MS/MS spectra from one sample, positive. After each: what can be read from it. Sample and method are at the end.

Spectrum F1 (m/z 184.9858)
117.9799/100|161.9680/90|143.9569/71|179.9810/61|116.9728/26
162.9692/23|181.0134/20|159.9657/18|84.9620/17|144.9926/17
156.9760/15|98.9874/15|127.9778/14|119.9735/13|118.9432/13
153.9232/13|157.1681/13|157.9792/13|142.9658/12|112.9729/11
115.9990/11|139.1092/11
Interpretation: Reads as inorganic or metal-containing ion. (p = 0.80). Retention 548 s.

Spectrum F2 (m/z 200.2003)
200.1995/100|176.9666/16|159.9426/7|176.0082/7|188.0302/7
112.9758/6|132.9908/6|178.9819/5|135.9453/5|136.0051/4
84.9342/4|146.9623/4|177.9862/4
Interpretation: Ion formula probably C12H26NO+. This scan alone may not settle the call. Retention 549 s.

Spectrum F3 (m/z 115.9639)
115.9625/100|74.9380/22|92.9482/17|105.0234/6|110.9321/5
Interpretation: Reads as inorganic or metal-containing ion. This scan alone may not settle the call. (p = 0.77). Retention 550 s.

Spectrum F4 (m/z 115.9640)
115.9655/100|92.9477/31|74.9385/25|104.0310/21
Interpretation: Reads as inorganic or metal-containing ion. This scan alone may not settle the call. (p = 0.77). Retention 557 s.

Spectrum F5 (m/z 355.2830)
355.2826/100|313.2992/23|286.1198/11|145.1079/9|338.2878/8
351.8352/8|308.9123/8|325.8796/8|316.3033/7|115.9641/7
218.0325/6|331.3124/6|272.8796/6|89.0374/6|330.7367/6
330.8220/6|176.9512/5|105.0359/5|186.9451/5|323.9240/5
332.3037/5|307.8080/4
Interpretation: Ion formula probably C21H39O4+. This scan alone may not settle the call. Retention 566 s.

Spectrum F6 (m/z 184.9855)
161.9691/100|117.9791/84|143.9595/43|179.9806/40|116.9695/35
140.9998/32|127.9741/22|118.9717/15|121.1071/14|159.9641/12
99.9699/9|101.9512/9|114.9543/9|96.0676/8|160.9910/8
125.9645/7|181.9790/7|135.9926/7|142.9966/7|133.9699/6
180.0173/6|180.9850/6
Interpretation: Reads as inorganic or metal-containing ion. (p = 0.80). Retention 581 s.

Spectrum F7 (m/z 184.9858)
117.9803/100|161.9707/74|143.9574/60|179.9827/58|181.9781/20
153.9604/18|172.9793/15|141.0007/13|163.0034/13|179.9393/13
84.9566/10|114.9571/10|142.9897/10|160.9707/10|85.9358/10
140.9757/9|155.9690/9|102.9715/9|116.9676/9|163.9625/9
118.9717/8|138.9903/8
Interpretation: Reads as inorganic or metal-containing ion. (p = 0.80). Retention 585 s.

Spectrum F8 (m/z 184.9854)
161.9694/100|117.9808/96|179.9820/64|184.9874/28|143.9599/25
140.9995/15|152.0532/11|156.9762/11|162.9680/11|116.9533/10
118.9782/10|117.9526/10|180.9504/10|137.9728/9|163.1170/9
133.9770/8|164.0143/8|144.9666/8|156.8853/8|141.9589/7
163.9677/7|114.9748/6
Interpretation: Reads as inorganic or metal-containing ion. (p = 0.80). Retention 586 s.

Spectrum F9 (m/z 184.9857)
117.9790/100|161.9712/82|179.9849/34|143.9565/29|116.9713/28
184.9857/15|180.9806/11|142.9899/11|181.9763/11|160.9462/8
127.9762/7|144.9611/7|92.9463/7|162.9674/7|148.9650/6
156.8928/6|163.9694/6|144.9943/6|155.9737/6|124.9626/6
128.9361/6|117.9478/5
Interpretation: Reads as inorganic or metal-containing ion. (p = 0.80). Retention 587 s.

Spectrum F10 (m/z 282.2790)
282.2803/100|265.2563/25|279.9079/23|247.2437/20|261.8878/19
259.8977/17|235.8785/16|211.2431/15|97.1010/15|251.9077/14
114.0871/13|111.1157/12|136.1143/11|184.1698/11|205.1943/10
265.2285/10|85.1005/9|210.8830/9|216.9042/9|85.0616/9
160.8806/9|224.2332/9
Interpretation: Ion formula probably C18H36NO+. Retention 604 s.

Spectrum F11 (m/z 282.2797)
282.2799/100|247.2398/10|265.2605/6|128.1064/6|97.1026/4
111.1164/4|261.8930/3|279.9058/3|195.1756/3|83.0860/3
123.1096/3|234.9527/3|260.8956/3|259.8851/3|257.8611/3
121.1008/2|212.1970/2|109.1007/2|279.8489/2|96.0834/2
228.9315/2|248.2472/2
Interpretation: Ion formula probably C18H36NO+. Retention 606 s.

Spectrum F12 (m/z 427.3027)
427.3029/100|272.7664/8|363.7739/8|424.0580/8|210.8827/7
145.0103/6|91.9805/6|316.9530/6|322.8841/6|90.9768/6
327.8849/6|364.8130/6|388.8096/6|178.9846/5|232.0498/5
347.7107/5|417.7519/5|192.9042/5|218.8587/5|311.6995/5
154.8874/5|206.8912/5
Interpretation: Ion formula probably C22H44NaO6+. Another ion of the same compound would help confirm this. Retention 618 s.

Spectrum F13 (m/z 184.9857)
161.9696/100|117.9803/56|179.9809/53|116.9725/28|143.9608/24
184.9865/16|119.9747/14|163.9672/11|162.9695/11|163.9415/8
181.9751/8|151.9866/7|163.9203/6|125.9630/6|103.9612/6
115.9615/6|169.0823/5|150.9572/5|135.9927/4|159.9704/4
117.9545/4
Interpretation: Reads as inorganic or metal-containing ion. (p = 0.80). Retention 619 s.

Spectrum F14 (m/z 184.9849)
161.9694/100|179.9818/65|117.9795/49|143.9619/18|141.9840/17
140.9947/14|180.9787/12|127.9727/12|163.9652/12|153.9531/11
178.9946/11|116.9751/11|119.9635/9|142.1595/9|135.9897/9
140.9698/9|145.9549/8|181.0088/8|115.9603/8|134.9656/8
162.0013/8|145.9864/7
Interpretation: Reads as inorganic or metal-containing ion. (p = 0.80). Retention 620 s.

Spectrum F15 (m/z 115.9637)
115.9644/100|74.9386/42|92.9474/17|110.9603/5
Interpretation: Reads as inorganic or metal-containing ion. (p = 0.80). Retention 621 s.

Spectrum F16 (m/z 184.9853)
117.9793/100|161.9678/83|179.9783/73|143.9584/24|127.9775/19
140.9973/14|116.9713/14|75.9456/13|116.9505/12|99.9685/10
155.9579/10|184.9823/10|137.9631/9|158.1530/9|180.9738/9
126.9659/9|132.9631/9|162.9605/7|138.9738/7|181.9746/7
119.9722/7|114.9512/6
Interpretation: Reads as inorganic or metal-containing ion. (p = 0.80). Retention 621 s.

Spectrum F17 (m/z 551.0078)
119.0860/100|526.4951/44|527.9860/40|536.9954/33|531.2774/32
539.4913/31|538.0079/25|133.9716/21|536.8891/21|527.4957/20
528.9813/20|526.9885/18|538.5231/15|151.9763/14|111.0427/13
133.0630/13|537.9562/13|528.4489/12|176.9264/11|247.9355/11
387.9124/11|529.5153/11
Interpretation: Unassigned. Retention 622 s.

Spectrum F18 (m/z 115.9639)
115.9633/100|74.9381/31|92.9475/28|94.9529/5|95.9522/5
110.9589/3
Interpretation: Reads as inorganic or metal-containing ion. (p = 0.80). Retention 623 s.

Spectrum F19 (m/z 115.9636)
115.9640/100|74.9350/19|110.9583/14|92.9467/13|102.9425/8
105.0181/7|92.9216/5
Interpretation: Reads as inorganic or metal-containing ion. (p = 0.80). Retention 624 s.

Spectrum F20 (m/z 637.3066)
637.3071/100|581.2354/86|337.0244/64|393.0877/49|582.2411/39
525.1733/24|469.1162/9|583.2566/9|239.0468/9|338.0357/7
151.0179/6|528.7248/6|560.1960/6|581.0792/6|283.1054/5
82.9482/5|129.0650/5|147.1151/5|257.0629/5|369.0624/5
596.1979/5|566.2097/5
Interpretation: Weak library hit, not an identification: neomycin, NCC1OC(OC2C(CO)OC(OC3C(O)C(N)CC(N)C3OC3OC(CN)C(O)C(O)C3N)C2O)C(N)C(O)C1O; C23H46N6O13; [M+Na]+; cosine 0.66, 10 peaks. Retention 632 s.

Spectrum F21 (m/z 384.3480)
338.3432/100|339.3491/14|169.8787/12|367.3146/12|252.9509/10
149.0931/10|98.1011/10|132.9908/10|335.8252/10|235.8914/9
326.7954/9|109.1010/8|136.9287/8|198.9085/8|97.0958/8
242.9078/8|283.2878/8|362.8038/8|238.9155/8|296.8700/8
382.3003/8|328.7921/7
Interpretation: Ion C23H46NO3+, likely [M+H]+ of C23H45NO3; structure open. (p = 0.70). Retention 651 s.
Annotated peaks: 109.1010: C8H13+ | 338.3432: C22H44NO+ loss of CH2O2

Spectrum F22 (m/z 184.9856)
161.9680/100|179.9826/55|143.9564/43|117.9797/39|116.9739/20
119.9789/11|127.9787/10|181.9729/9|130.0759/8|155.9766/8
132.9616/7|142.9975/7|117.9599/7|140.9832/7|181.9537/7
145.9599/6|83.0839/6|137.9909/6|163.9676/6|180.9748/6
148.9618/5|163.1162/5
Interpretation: Reads as inorganic or metal-containing ion. (p = 0.80). Retention 652 s.

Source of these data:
Species: Mus musculus
Instrument: Bruker impact HD (Q-TOF)
Study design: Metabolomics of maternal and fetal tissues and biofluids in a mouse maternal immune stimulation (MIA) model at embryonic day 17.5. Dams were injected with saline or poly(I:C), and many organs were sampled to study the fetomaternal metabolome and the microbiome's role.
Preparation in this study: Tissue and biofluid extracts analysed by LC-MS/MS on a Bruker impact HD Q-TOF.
Treatment: saline (vehicle control)
Time: embryonic day 17.5
Material: urine
Dataset: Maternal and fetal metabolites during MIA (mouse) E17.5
